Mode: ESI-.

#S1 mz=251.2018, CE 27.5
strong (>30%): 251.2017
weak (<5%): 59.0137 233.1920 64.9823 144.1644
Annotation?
Ion C16H27O2-, likely [M-H]- of C16H28O2; structure open. Estimated probability 0.88.
Fragment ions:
  59.0137 C2H3O2- loss of C14H24
  251.2017 C16H27O2- precursor

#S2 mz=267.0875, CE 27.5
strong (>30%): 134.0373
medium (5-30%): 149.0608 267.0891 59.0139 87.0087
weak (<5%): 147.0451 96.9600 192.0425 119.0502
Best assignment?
Tentatively COc1cc(C=CC(=O)O)ccc1OCC(O)CO (C13H16O6, [M-H]-). Estimated probability 0.66.
Fragment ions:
  59.0139 C2H3O2-
  87.0087 C3H3O3- loss of C10H12O3
  134.0373 C8H6O2-•
  149.0608 C9H9O2- loss of C4H6O4
  267.0891 C13H15O6- precursor
Ranked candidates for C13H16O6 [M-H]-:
  0.66 COc1cc(C=CC(=O)O)ccc1OCC(O)CO
  0.03 1-feruloyl-glycerol, COc1cc(C=CC(=O)OCC(O)CO)ccc1O
  0.31 something else

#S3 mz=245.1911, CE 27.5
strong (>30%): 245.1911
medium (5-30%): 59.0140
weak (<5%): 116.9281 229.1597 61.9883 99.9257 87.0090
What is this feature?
Best ion formula, uncertain: C17H25O-.

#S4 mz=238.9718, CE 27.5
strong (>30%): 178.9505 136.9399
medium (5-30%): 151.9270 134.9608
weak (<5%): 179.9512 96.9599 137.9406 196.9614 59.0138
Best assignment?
Reads as inorganic or metal-containing ion. Estimated probability 0.80.

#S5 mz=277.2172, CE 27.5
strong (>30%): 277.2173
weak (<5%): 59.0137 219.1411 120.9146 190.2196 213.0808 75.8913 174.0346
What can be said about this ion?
Ion C18H29O2-, likely [M-H]- of C18H30O2; structure open.

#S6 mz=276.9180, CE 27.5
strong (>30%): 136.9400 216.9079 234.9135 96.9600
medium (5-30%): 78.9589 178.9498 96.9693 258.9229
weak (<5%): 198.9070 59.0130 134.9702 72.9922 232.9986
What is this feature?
Reads as inorganic or metal-containing ion. Estimated probability 0.80.

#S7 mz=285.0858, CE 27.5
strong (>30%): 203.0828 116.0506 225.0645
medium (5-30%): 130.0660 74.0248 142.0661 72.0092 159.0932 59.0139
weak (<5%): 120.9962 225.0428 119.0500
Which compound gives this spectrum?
Losses from the precursor: C2H4O2 to 225.0645. Candidate ion formulas, none certain: C13H12F3N2O2-, score 0.61. If right, neutral C13H13F3N2O2, [M-H]-. If C13H12F3N2O2-: fragment formulas: 225.0645 C11H8F3N2-, 203.0828 C11H11N2O2-, 142.0661 C10H8N-, 130.0660 C9H8N-, 74.0248 C2H4NO2-, 72.0092 C2H2NO2-, 59.0139 C2H3O2-.

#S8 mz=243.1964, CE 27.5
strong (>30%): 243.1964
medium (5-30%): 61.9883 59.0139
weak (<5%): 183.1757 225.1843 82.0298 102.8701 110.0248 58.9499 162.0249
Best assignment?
Ion formula C14H27O3-; adduct and structure open.

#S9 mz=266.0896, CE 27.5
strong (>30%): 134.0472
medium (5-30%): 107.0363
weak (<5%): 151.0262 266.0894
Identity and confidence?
[M-H]- of C10H13N5O4, probably Adenosine, Nc1ncnc2c1ncn2C1OC(CO)C(O)C1O. Estimated probability 0.78.
Fragment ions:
  107.0363 C4H3N4- loss of C6H9NO4
  134.0472 C5H4N5- deprotonated adenine
  266.0894 C10H12N5O4- precursor
Ranked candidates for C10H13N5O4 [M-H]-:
  0.78 Adenosine, Nc1ncnc2c1ncn2C1OC(CO)C(O)C1O
  0.22 something else

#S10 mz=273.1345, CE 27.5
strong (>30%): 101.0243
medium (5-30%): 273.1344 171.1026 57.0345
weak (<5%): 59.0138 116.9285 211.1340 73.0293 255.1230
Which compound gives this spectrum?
A weak lead: FA 13:2;O4, C13H22O6, [M-H]-. Estimated probability 0.59.
Fragment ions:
  57.0345 C3H5O-
  59.0138 C2H3O2-
  101.0243 C4H5O3- loss of C9H16O3
  171.1026 C9H15O3- loss of C4H6O3
  273.1344 C13H21O6- precursor

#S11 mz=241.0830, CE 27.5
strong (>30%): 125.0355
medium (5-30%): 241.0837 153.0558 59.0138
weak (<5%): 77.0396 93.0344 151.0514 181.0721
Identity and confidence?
[M-H]- of C10H14N2O5, probably Thymidine, Cc1cn(C2CC(O)C(CO)O2)c(=O)[nH]c1=O. Class: Pyrimidine nucleosides. Estimated probability 0.72.
Fragment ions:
  59.0138 C2H3O2- loss of C8H10N2O3
  77.0396 C6H5- loss of C4H8N2O5
  125.0355 C5H5N2O2- (*n1cc(C)c(=O)[nH]c1=O)
  153.0558 C8H9O3- loss of C2H4N2O2
  241.0837 C10H13N2O5- precursor
Ranked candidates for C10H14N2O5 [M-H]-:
  0.72 Thymidine, Cc1cn(C2CC(O)C(CO)O2)c(=O)[nH]c1=O
  0.28 something else

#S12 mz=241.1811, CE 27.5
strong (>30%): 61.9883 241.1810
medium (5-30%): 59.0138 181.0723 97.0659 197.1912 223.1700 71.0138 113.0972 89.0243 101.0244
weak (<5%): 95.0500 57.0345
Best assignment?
Best ion formula, uncertain: C14H25O3-.

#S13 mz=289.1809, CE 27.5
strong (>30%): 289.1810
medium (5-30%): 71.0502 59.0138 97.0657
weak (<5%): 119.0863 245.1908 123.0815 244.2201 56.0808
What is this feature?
A weak lead: FA 18:5;O, C18H26O3, [M-H]-. Estimated probability 0.64.
Fragment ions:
  59.0138 C2H3O2-
  71.0502 C4H7O-
  97.0657 C6H9O- loss of C12H16O2
  119.0863 C9H11- loss of C9H14O3
  123.0815 C8H11O- loss of C10H14O2
  245.1908 C17H25O- loss of CO2
  289.1810 C18H25O3- precursor

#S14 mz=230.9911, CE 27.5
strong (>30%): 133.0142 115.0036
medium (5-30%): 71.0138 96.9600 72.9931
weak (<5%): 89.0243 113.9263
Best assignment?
Ion C4H8O9P-, likely [M-H]- of C4H9O9P; structure open. Estimated probability 0.86.
Fragment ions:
  71.0138 C3H3O2- loss of CH5O7P
  72.9931 C2HO3- loss of C2H7O6P
  115.0036 C4H3O4- loss of H5O5P
  133.0142 C4H5O5- loss of H3PO4

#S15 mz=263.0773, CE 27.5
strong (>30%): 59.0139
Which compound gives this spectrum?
Ion C10H15O8-, likely [M-H]- of C10H16O8; structure open. Estimated probability 0.85.
Fragment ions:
  59.0139 C2H3O2-
Ranked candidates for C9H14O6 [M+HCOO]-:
  0.10 triacetin, CC(=O)OCC(COC(C)=O)OC(C)=O
  0.90 something else

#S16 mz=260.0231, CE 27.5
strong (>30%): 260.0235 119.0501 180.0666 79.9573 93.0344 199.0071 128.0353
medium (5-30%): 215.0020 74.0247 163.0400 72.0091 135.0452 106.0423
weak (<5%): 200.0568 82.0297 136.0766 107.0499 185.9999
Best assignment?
[M-H]- of C9H11NO6S, probably tyrosine O-sulfate, NC(Cc1ccc(OS(=O)(=O)O)cc1)C(=O)O. Class: Carboxylic acids and derivatives. Estimated probability 0.77.
Fragment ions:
  72.0091 C2H2NO2- loss of C7H8O4S
  74.0247 C2H4NO2- glycinate
  82.0297 C4H4NO- loss of C5H6O5S
  93.0344 C6H5O- loss of C3H5NO5S
  119.0501 C8H7O- loss of CH3NO5S
  128.0353 C5H6NO3- loss of C4H4O3S
  135.0452 C8H7O2- loss of CH3NO4S
  163.0400 C9H7O3- loss of H3NO3S
  180.0666 C9H10NO3- (*Oc1ccc(CC(N)C(=O)O)cc1)
  199.0071 C8H7O4S- loss of CH3NO2
  200.0568 C8H10NO5- loss of COS
  215.0020 C8H7O5S- loss of CH3NO
  260.0235 C9H10NO6S- precursor
Ranked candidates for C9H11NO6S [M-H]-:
  0.77 tyrosine O-sulfate, NC(Cc1ccc(OS(=O)(=O)O)cc1)C(=O)O
  0.23 something else

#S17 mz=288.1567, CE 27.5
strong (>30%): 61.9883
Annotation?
Best ion formula, uncertain: C12H22N3O5-. Estimated probability 0.81.

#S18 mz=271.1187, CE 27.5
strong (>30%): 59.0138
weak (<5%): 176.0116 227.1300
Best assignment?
Ion C13H19O6-, likely [M-H]- of C13H20O6; structure open. Estimated probability 0.73.
Fragment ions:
  59.0138 C2H3O2-

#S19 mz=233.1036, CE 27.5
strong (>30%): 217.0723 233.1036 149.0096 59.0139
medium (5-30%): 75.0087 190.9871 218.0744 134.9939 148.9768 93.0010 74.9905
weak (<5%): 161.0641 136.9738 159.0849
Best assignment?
By mass alone: 75.0087 C2H3O3-, 59.0139 C2H3O2-.

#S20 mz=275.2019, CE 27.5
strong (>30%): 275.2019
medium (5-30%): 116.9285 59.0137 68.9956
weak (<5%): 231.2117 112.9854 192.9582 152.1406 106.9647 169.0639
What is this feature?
Losses from the precursor: CO2 to 231.2117. By mass alone: 59.0137 C2H3O2-.

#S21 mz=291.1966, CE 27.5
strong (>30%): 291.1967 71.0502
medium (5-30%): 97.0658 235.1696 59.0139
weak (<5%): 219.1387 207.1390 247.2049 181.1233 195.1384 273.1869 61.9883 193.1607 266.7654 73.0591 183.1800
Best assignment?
Probably FA 18:4;O, C18H28O3, as [M-H]-. Estimated probability 0.77.
Fragment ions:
  59.0139 C2H3O2-
  71.0502 C4H7O-
  97.0658 C6H9O- loss of C12H18O2
  181.1233 C11H17O2- loss of C7H10O
  207.1390 C13H19O2- loss of C5H8O
  219.1387 C14H19O2- loss of C4H8O
  235.1696 C15H23O2- loss of C3H4O
  291.1967 C18H27O3- precursor

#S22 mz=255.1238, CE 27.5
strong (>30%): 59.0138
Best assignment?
Ion C13H19O5-, likely [M-H]- of C13H20O5; structure open. Estimated probability 0.77.
Fragment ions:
  59.0138 C2H3O2- loss of C11H16O3
Ranked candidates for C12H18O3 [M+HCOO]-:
  0.10 Jasmonic acid, CCC=CCC1C(=O)CCC1CC(=O)O
  0.90 something else

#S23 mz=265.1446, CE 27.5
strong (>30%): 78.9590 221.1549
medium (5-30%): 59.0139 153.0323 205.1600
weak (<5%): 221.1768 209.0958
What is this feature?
Ion C15H21O4-, likely [M-H]- of C15H22O4; structure open. Estimated probability 0.83.
Fragment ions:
  59.0139 C2H3O2-
  221.1549 C14H21O2- loss of CO2
Ranked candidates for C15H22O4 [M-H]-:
  0.28 Deoxyartemisinin, CC1CCC2C(C)C(=O)OC3OC4(C)CCC1C32O4
  0.10 Avenaciolide, C=C1C(=O)OC2C(=O)OC(CCCCCCCC)C12
  0.03 Ochracene C, CC1=CC(C(CCC(=O)O)C(=O)O)=C(C)CCC1C
  0.59 something else

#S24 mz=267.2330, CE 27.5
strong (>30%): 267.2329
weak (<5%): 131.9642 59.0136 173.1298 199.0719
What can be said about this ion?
Best ion formula, uncertain: C17H31O2-.

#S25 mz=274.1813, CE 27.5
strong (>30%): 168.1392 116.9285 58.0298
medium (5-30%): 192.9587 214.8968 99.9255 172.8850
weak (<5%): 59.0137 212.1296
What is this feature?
By mass alone: 168.1392 C10H18NO-, 58.0298 C2H4NO-.

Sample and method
Species named by the depositors: Triticum aestivum
Acquired on: Q Exactive
Study: Reference metabolome of Triticum aestivum, several tissues, redundant spectra removed
